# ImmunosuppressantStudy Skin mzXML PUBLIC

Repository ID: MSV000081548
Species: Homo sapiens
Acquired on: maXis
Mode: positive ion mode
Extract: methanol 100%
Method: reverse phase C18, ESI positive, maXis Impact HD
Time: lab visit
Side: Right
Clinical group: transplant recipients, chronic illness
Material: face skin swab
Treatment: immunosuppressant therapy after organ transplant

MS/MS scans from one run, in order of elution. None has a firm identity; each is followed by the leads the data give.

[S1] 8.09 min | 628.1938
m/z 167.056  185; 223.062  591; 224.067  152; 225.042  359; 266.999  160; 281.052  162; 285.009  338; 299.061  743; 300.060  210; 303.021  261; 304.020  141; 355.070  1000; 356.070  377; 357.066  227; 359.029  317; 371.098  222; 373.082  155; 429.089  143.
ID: No confident match or formula.

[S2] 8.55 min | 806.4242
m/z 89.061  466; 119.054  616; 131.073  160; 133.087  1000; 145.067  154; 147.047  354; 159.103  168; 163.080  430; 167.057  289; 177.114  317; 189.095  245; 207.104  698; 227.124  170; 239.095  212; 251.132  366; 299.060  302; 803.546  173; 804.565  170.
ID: Small ions: 133.087 C6H13O3+, 89.061 C4H9O2+. Often a marker: 133.087 (polyethylene glycol unit), 89.061 (polyethylene glycol unit); isomers are possible.

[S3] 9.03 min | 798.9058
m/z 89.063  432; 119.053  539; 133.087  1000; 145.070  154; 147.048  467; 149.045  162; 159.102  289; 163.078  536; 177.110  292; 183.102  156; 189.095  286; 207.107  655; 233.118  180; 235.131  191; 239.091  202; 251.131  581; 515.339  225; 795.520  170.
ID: Small ions: 159.102 C8H15O3+, 133.087 C6H13O3+. Often a marker: 133.087 (polyethylene glycol unit); isomers are possible.
